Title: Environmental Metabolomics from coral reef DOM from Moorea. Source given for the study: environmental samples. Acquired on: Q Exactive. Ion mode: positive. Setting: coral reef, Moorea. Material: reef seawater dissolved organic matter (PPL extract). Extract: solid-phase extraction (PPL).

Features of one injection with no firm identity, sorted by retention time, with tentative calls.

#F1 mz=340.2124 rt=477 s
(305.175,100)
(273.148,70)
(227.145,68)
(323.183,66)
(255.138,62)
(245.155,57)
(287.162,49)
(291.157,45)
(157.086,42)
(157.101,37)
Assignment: Low-mass fragments fit 157.086 C8H13O3+. No confident formula. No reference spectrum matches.

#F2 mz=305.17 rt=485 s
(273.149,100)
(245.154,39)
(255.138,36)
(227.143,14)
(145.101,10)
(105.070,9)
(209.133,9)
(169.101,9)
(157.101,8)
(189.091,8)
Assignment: Low-mass fragments fit 169.101 C13H13+, 157.101 C12H13+, 145.101 C11H13+, 105.070 C8H9+. No confident formula. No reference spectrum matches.

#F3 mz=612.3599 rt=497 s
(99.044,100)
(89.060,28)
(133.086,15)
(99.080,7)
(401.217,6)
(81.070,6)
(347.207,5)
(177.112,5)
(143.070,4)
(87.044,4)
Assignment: Low-mass fragments fit 133.086 C6H13O3+, 99.080 C6H11O+, 99.044 C5H7O2+, 89.060 C4H9O2+, 81.070 C6H9+. Possible markers: 89.060 (polyethylene glycol unit). No confident formula. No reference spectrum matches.

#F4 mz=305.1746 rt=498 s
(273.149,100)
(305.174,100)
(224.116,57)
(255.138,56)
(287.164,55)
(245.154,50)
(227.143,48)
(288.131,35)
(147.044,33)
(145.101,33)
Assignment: Low-mass fragments fit 145.101 C11H13+. No confident formula. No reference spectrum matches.

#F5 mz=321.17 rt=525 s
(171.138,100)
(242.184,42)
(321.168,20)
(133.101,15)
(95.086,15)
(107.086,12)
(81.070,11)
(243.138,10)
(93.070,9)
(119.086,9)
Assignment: Low-mass fragments fit 171.138 C10H19O2+, 133.101 C10H13+, 119.086 C9H11+, 107.086 C8H11+, 95.086 C7H11+, 93.070 C7H9+, 81.070 C6H9+. No confident formula. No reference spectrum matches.

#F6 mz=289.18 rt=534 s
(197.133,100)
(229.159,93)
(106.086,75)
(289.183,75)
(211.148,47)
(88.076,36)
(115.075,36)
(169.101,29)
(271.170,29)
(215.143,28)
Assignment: Low-mass fragments fit 169.101 C13H13+, 115.075 C6H11O2+, 88.076 C4H10NO+. No confident formula. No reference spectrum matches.

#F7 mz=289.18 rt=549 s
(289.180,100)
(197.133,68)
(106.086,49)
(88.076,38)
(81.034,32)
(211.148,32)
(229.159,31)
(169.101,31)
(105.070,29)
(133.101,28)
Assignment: Low-mass fragments fit 169.101 C13H13+, 133.101 C10H13+, 105.070 C8H9+, 88.076 C4H10NO+, 81.034 C5H5O+. No confident formula. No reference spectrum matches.

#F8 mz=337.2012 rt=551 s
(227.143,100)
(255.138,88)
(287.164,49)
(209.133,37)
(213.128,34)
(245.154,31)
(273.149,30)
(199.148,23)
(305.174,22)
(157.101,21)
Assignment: Low-mass fragments fit 157.101 C12H13+. No confident formula. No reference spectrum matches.

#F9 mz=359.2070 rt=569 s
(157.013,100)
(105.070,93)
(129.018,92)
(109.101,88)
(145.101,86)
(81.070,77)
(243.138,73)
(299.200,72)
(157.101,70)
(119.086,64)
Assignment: Low-mass fragments fit 157.101 C12H13+, 157.013 C6H5O5+, 145.101 C11H13+, 129.018 C5H5O4+, 119.086 C9H11+, 109.101 C8H13+, 105.070 C8H9+, 81.070 C6H9+. No confident formula. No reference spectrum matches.

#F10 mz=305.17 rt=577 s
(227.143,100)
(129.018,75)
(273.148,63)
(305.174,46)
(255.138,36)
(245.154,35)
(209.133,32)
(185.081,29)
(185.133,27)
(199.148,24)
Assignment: Low-mass fragments fit 129.018 C5H5O4+. No confident formula. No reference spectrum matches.

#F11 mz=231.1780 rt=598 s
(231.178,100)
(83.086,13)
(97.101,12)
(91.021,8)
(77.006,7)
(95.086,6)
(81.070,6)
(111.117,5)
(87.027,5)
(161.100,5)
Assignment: Low-mass fragments fit 111.117 C8H15+, 97.101 C7H13+, 83.086 C6H11+. No confident formula. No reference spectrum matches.

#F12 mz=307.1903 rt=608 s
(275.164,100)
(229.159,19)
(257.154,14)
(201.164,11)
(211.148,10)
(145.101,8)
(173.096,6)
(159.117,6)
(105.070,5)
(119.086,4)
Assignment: Low-mass fragments fit 159.117 C12H15+, 145.101 C11H13+. No confident formula. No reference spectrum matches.

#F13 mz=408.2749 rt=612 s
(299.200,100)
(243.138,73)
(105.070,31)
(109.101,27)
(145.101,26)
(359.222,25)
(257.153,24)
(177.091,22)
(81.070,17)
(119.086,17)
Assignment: Low-mass fragments fit 145.101 C11H13+, 119.086 C9H11+, 109.101 C8H13+, 105.070 C8H9+, 81.070 C6H9+. No confident formula. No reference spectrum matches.

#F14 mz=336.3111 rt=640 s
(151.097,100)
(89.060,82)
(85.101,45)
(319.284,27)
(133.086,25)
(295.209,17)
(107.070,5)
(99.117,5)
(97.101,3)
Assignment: Low-mass fragments fit 151.097 C6H15O4+, 133.086 C6H13O3+, 89.060 C4H9O2+, 85.101 C6H13+. Possible markers: 133.086 (polyethylene glycol unit), 89.060 (polyethylene glycol unit). No confident formula. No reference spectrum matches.

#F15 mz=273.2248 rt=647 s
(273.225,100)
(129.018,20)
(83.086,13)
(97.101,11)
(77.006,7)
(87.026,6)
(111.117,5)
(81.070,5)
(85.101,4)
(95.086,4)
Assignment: Low-mass fragments fit 111.117 C8H15+, 97.101 C7H13+, 85.101 C6H13+, 83.086 C6H11+. No confident formula. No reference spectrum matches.

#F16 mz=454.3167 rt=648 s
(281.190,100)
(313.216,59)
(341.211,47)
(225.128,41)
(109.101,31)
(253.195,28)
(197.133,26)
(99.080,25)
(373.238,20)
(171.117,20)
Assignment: Low-mass fragments fit 171.117 C13H15+, 109.101 C8H13+, 99.080 C6H11O+. No confident formula. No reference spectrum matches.

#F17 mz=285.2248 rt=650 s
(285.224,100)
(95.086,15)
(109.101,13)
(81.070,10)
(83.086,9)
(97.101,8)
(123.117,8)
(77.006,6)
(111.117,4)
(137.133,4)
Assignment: Low-mass fragments fit 137.133 C10H17+, 123.117 C9H15+, 111.117 C8H15+, 109.101 C8H13+, 97.101 C7H13+, 95.086 C7H11+, 83.086 C6H11+, 81.070 C6H9+. No confident formula. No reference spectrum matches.

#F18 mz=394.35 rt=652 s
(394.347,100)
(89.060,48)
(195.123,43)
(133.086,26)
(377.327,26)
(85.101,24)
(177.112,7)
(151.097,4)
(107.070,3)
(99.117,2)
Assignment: Low-mass fragments fit 151.097 C6H15O4+, 133.086 C6H13O3+, 107.070 C4H11O3+, 89.060 C4H9O2+, 85.101 C6H13+. Possible markers: 133.086 (polyethylene glycol unit), 89.060 (polyethylene glycol unit). No confident formula. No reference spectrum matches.

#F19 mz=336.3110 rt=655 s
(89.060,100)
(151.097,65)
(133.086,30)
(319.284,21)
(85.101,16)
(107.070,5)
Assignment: Low-mass fragments fit 151.097 C6H15O4+, 133.086 C6H13O3+, 89.060 C4H9O2+, 85.101 C6H13+. Possible markers: 133.086 (polyethylene glycol unit), 89.060 (polyethylene glycol unit). No confident formula. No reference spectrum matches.

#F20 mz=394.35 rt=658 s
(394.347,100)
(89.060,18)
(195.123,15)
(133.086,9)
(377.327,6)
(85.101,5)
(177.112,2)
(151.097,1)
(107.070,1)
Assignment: Low-mass fragments fit 151.097 C6H15O4+, 133.086 C6H13O3+, 107.070 C4H11O3+, 89.060 C4H9O2+, 85.101 C6H13+. Possible markers: 133.086 (polyethylene glycol unit), 89.060 (polyethylene glycol unit). No confident formula. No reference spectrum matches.

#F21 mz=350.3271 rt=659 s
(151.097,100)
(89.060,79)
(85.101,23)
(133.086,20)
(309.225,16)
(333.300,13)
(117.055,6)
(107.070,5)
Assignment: Low-mass fragments fit 151.097 C6H15O4+, 133.086 C6H13O3+, 117.055 C5H9O3+, 107.070 C4H11O3+, 89.060 C4H9O2+, 85.101 C6H13+. Possible markers: 133.086 (polyethylene glycol unit), 89.060 (polyethylene glycol unit). No confident formula. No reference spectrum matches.

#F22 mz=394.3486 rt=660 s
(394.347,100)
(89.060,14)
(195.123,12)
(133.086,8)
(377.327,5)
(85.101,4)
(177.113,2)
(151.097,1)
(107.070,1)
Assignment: Low-mass fragments fit 151.097 C6H15O4+, 133.086 C6H13O3+, 107.070 C4H11O3+, 89.060 C4H9O2+, 85.101 C6H13+. Possible markers: 133.086 (polyethylene glycol unit), 89.060 (polyethylene glycol unit). No confident formula. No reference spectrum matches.

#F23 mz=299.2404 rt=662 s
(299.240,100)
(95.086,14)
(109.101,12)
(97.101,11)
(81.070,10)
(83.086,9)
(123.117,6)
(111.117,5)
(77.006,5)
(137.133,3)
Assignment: Low-mass fragments fit 137.133 C10H17+, 123.117 C9H15+, 111.117 C8H15+, 109.101 C8H13+, 97.101 C7H13+, 95.086 C7H11+, 83.086 C6H11+, 81.070 C6H9+. No confident formula. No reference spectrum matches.

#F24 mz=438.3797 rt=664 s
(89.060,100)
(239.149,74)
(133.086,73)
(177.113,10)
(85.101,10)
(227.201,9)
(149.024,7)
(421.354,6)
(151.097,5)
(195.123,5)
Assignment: Low-mass fragments fit 151.097 C6H15O4+, 133.086 C6H13O3+, 89.060 C4H9O2+, 85.101 C6H13+. Possible markers: 133.086 (polyethylene glycol unit), 89.060 (polyethylene glycol unit). No confident formula. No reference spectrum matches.

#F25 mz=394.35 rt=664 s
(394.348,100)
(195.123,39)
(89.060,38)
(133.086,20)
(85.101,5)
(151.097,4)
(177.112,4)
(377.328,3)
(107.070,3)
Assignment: Low-mass fragments fit 151.097 C6H15O4+, 133.086 C6H13O3+, 107.070 C4H11O3+, 89.060 C4H9O2+, 85.101 C6H13+. Possible markers: 133.086 (polyethylene glycol unit), 89.060 (polyethylene glycol unit). No confident formula. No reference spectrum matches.

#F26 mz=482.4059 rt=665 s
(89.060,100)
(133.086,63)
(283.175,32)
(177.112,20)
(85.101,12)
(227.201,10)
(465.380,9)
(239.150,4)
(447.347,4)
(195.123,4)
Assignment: Low-mass fragments fit 133.086 C6H13O3+, 89.060 C4H9O2+, 85.101 C6H13+. Possible markers: 133.086 (polyethylene glycol unit), 89.060 (polyethylene glycol unit). No confident formula. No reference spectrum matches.

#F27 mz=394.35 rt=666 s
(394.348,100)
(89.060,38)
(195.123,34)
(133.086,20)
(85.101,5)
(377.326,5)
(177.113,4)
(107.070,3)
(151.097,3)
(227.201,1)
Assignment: Low-mass fragments fit 151.097 C6H15O4+, 133.086 C6H13O3+, 107.070 C4H11O3+, 89.060 C4H9O2+, 85.101 C6H13+. Possible markers: 133.086 (polyethylene glycol unit), 89.060 (polyethylene glycol unit). No confident formula. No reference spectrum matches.

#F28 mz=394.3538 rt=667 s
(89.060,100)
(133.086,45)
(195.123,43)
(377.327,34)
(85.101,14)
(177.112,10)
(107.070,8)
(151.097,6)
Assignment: Low-mass fragments fit 151.097 C6H15O4+, 133.086 C6H13O3+, 107.070 C4H11O3+, 89.060 C4H9O2+, 85.101 C6H13+. Possible markers: 133.086 (polyethylene glycol unit), 89.060 (polyethylene glycol unit). No confident formula. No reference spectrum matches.

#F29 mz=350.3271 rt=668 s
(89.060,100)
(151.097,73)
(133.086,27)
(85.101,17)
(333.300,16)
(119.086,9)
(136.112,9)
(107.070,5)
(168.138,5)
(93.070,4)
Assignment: Low-mass fragments fit 151.097 C6H15O4+, 136.112 C9H14N+, 133.086 C6H13O3+, 119.086 C9H11+, 107.070 C4H11O3+, 89.060 C4H9O2+, 85.101 C6H13+. Possible markers: 133.086 (polyethylene glycol unit), 89.060 (polyethylene glycol unit). No confident formula. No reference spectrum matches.

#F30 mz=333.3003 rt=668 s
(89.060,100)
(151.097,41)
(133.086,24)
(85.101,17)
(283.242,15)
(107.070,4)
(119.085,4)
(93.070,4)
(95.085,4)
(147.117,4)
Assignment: Low-mass fragments fit 151.097 C6H15O4+, 133.086 C6H13O3+, 89.060 C4H9O2+, 85.101 C6H13+. Possible markers: 133.086 (polyethylene glycol unit), 89.060 (polyethylene glycol unit). No confident formula. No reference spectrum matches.
